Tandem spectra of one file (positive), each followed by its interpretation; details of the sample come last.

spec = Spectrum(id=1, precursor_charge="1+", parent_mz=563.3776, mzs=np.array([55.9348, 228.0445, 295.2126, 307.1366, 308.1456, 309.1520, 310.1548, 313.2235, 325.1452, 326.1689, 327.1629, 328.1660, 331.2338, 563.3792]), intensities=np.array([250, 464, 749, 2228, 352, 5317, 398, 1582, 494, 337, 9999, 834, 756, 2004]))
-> Composition C27H56NaO10+; not identified further. Another ion of the same compound would help confirm this. RT 27.1 min.

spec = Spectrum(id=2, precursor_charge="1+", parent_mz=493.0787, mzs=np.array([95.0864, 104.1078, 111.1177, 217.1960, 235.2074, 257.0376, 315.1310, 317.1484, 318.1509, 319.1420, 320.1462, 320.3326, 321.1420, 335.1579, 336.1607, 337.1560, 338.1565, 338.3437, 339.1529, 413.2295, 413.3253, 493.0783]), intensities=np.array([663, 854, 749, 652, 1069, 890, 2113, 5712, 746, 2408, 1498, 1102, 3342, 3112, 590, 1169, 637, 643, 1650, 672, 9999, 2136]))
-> Fragments with one fitting formula: 111.1177 C8H15+, 104.1078 C5H14NO+. RT 27.0 min.

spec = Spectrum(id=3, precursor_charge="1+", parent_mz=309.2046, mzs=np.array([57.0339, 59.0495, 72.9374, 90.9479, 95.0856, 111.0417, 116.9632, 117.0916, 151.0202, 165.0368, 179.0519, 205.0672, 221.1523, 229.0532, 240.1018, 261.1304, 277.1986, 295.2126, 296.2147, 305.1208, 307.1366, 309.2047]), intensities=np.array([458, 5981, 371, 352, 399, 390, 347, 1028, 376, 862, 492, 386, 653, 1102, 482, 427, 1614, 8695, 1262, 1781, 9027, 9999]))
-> Fragments with one fitting formula: 117.0916 C6H13O2+, 59.0495 C3H7O+, 57.0339 C3H5O+. RT 27.1 min.

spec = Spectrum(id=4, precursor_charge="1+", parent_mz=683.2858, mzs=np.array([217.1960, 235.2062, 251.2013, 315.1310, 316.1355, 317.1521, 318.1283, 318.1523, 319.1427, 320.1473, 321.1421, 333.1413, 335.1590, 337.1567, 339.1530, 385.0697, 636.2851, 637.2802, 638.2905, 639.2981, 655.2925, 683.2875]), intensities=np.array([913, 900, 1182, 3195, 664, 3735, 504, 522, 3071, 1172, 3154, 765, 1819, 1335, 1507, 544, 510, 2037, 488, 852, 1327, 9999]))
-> Mass differences fit CO to 655.2925, CO2 to 639.2981. RT 27.2 min.

spec = Spectrum(id=5, precursor_charge="1+", parent_mz=541.3967, mzs=np.array([57.0345, 57.0709, 59.0502, 69.0705, 71.0864, 81.0709, 86.0972, 89.0604, 101.0607, 104.1079, 115.0760, 117.0916, 133.0868, 221.9525, 311.1912, 315.1316, 317.1795, 319.1438, 335.1555, 335.1914, 478.4859, 499.1809]), intensities=np.array([626, 310, 9999, 204, 589, 259, 243, 749, 2228, 1734, 332, 1717, 209, 245, 678, 301, 804, 246, 235, 341, 201, 237]), annotation=["C3H5O+", "", "C3H7O+", "", "C5H11+", "", "", "C4H9O2+", "C5H9O2+", "", "", "C6H13O2+", "", "", "", "", "", "", "", "", "", ""])
-> Tentatively PPG (9), CC(O)COC(C)COC(C)COC(C)COC(C)COC(C)COC(C)COC(C)COC(C)CO (C27H56O10, [M+H]+). A better scan would help confirm this. RT 27.1 min.
Chance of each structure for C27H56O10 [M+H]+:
PPG (9), CC(O)COC(C)COC(C)COC(C)COC(C)COC(C)COC(C)COC(C)COC(C)CO (0.60)
other (0.40)

spec = Spectrum(id=6, precursor_charge="1+", parent_mz=500.3809, mzs=np.array([57.0345, 59.0502, 86.0975, 95.0865, 104.1079, 117.0917, 175.1340, 217.1959, 235.2070, 238.2179, 276.9504, 299.1971, 317.1461, 319.1440, 320.1433, 321.1419, 339.1533, 343.1448, 345.1426, 438.3951, 439.3993, 449.2003]), intensities=np.array([687, 9999, 305, 604, 925, 3383, 733, 597, 322, 1307, 366, 326, 1017, 542, 668, 989, 338, 676, 302, 2065, 1127, 568]), annotation=["C3H5O+", "C3H7O+", "", "C7H11+", "", "C6H13O2+", "C9H19O3+", "C16H25+", "", "C15H28NO+", "", "", "", "", "", "", "", "", "", "", "", ""])
-> Likely PPG (8), CC(O)COC(C)COC(C)COC(C)COC(C)COC(C)COC(C)COC(C)CO (C24H50O9, [M+NH4]+). Likely class: Organooxygen compounds. RT 27.1 min.
Chance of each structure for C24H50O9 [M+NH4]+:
PPG (8), CC(O)COC(C)COC(C)COC(C)COC(C)COC(C)COC(C)COC(C)CO (0.77)
other (0.23)

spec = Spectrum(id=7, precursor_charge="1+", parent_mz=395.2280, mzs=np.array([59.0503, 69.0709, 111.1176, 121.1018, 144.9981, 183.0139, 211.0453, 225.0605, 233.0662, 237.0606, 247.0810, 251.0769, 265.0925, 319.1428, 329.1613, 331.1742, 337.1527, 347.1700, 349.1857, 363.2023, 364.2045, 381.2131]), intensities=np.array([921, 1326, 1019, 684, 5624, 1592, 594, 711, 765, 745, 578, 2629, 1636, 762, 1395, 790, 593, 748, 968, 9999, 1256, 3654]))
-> Mass differences fit CH4O to 363.2023. Fragments with one fitting formula: 121.1018 C9H13+, 111.1176 C8H15+. RT 27.1 min.

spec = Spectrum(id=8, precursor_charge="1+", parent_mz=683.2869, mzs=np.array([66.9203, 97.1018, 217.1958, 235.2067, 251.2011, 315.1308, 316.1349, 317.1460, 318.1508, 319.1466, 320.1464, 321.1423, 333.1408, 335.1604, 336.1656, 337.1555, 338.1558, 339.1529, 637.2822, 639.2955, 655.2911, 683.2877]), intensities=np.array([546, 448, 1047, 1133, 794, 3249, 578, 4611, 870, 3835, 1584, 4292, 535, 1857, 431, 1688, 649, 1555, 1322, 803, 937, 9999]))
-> Mass differences fit CH2O2 to 637.2822. Fragments with one fitting formula: 97.1018 C7H13+. RT 27.0 min.

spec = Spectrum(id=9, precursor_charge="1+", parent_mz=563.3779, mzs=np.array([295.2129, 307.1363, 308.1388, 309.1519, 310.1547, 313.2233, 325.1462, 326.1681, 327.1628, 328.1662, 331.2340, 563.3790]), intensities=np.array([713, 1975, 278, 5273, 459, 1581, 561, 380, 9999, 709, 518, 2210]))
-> Ion formula probably C27H56NaO10+. Another ion of the same compound would help confirm this. RT 27.0 min.

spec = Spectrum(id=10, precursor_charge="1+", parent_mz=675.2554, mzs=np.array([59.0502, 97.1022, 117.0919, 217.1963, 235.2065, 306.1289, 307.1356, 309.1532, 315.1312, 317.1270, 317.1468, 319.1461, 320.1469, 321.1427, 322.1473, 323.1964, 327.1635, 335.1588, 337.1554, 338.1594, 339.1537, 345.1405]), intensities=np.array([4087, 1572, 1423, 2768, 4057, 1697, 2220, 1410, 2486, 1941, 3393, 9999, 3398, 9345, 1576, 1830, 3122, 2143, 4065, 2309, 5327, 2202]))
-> Fragments with one fitting formula: 117.0919 C6H13O2+. RT 27.1 min.

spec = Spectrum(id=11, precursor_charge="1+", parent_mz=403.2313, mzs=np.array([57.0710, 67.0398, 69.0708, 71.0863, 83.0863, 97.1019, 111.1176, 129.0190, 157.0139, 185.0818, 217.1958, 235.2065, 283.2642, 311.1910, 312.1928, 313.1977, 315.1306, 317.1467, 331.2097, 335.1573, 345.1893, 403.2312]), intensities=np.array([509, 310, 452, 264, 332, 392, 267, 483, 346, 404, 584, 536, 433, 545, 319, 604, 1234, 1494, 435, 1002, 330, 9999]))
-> Fragments with one fitting formula: 157.0139 C6H5O5+, 129.0190 C5H5O4+, 111.1176 C8H15+, 97.1019 C7H13+, 83.0863 C6H11+. RT 27.1 min.

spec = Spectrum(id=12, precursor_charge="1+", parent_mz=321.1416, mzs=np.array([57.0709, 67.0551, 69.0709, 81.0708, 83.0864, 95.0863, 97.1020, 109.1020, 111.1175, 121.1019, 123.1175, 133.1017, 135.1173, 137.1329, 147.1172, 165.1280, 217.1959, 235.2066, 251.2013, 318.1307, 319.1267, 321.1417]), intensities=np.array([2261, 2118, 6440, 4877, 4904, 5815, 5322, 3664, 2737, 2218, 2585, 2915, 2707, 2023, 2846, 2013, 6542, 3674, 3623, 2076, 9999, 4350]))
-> Fragments with one fitting formula: 165.1280 C11H17O+, 137.1329 C10H17+, 135.1173 C10H15+, 133.1017 C10H13+, 123.1175 C9H15+, 121.1019 C9H13+, 111.1175 C8H15+, 109.1020 C8H13+, 97.1020 C7H13+, 95.0863 C7H11+. RT 27.1 min.

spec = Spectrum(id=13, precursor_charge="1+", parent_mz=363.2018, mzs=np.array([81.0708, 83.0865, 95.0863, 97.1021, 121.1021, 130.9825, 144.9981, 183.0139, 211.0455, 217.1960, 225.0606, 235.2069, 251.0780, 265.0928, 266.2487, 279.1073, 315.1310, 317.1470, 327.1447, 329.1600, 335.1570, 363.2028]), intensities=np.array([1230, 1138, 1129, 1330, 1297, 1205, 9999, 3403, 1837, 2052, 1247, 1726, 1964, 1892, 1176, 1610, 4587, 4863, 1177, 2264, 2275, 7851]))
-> Fragments with one fitting formula: 121.1021 C9H13+, 95.0863 C7H11+. RT 27.0 min.

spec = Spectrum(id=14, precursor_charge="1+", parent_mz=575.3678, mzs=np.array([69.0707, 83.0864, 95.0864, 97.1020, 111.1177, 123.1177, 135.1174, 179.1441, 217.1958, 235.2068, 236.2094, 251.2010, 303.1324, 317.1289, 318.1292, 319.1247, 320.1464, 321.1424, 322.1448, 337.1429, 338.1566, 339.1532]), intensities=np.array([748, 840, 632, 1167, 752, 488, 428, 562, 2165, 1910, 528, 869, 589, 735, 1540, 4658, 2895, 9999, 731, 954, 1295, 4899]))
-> Fragments with one fitting formula: 111.1177 C8H15+, 97.1020 C7H13+. RT 27.1 min.

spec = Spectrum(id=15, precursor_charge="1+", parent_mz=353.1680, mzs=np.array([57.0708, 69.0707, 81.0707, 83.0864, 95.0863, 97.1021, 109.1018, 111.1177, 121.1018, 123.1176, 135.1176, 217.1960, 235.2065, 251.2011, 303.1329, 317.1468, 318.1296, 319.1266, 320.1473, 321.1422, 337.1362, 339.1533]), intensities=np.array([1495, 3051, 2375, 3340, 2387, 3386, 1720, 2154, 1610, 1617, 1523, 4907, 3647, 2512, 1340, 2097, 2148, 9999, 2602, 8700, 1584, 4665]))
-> Mass differences fit CH4O to 321.1422, 2 H2O to 317.1468. Fragments with one fitting formula: 135.1176 C10H15+, 123.1176 C9H15+, 121.1018 C9H13+, 111.1177 C8H15+, 109.1018 C8H13+, 95.0863 C7H11+, 81.0707 C6H9+. Tentative formulas, best first: C21H25N2OS+ (score 0.44, explains 62%). RT 27.0 min.

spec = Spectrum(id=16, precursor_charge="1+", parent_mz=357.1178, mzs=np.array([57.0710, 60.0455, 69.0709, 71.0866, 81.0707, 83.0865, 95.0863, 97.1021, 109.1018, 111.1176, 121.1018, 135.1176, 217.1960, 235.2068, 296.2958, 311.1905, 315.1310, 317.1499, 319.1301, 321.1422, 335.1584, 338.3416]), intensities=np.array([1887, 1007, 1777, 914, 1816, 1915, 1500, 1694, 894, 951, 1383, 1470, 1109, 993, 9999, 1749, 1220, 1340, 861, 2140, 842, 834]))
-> Ion formula probably C16H21O9+. The call may need more than this one scan. RT 27.1 min.

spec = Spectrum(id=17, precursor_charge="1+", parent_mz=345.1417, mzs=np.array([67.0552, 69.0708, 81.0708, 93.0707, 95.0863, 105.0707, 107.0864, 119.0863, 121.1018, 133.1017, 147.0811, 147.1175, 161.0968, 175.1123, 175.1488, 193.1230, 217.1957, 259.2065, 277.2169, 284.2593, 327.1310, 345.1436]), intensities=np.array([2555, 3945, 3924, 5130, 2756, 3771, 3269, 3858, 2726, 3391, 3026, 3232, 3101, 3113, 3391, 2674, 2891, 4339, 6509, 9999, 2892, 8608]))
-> Fragments with one fitting formula: 147.1175 C11H15+, 133.1017 C10H13+, 121.1018 C9H13+, 119.0863 C9H11+, 107.0864 C8H11+, 105.0707 C8H9+, 95.0863 C7H11+, 93.0707 C7H9+. RT 27.1 min.

spec = Spectrum(id=18, precursor_charge="1+", parent_mz=442.3381, mzs=np.array([57.0346, 57.0708, 59.0502, 67.0552, 69.0709, 81.0707, 89.0605, 95.0862, 115.0765, 117.0917, 160.9804, 175.1339, 202.9711, 203.9727, 204.9701, 205.9571, 207.0542, 311.1910, 313.2742, 315.1298, 317.1461, 343.1756]), intensities=np.array([1016, 627, 9999, 484, 427, 685, 477, 251, 295, 3383, 491, 698, 1339, 1228, 3164, 239, 382, 448, 252, 248, 440, 242]), annotation=["C3H5O+", "C4H9+", "C3H7O+", "C5H7+", "C5H9+", "C6H9+", "C4H9O2+", "", "", "C6H13O2+", "", "C9H19O3+", "", "", "", "", "", "", "", "", "", ""])
-> Tentatively PPG (7), CC(O)COC(C)COC(C)COC(C)COC(C)COC(C)COC(C)CO (C21H44O8, [M+NH4]+). A better scan would help confirm this. RT 27.2 min.
Chance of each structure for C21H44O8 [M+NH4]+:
PPG (7), CC(O)COC(C)COC(C)COC(C)COC(C)COC(C)COC(C)CO (0.63)
CC(O)COCC(C)OCC(C)OCC(C)OCC(C)OCC(C)OCC(C)O (0.05)
other (0.32)

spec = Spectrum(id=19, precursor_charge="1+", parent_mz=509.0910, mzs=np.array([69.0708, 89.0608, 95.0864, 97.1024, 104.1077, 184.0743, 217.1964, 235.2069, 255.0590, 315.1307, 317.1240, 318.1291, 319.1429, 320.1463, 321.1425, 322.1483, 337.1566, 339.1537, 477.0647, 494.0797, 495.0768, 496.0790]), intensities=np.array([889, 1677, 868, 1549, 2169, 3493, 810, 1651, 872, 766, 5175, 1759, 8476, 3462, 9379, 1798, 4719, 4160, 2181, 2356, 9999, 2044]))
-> Fragments with one fitting formula: 104.1077 C5H14NO+. RT 27.1 min.

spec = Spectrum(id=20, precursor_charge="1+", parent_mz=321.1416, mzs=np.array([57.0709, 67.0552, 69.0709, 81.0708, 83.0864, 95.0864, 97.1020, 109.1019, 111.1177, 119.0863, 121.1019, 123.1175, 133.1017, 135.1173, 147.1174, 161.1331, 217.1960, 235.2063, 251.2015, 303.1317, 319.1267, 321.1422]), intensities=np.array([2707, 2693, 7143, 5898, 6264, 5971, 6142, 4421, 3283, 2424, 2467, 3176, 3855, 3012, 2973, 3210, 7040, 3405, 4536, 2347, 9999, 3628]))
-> Mass differences fit H2O to 303.1317. Fragments with one fitting formula: 135.1173 C10H15+, 133.1017 C10H13+, 123.1175 C9H15+, 121.1019 C9H13+, 119.0863 C9H11+, 111.1177 C8H15+, 109.1019 C8H13+, 97.1020 C7H13+. RT 27.2 min.

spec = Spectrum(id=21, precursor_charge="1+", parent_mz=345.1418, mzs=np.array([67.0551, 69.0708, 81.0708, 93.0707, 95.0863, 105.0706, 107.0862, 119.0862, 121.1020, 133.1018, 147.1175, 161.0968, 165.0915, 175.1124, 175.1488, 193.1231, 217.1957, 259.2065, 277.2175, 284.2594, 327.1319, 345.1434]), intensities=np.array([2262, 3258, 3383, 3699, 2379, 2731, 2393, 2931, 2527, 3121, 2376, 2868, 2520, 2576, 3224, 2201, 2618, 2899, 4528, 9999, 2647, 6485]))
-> Mass differences fit H2O to 327.1319. Fragments with one fitting formula: 147.1175 C11H15+, 133.1018 C10H13+, 121.1020 C9H13+, 119.0862 C9H11+, 107.0862 C8H11+, 105.0706 C8H9+, 95.0863 C7H11+, 93.0707 C7H9+. RT 27.2 min.

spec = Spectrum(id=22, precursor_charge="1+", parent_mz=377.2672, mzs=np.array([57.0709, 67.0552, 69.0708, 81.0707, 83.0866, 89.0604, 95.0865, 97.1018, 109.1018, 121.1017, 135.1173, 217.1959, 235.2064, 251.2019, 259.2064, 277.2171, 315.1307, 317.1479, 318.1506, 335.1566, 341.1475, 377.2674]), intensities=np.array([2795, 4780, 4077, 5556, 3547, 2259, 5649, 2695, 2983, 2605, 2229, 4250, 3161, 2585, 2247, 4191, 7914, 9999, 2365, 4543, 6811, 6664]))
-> Fragments with one fitting formula: 135.1173 C10H15+, 121.1017 C9H13+, 109.1018 C8H13+, 97.1018 C7H13+, 89.0604 C4H9O2+, 81.0707 C6H9+. RT 27.1 min.

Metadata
Organism: Bathymodiolus puteoserpentis
Mass spectrometer: Q Exactive
Preparation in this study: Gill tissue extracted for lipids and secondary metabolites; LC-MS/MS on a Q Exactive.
Material: gill tissue
Data set: Bathymodiolus comp
Tags: metabolomics
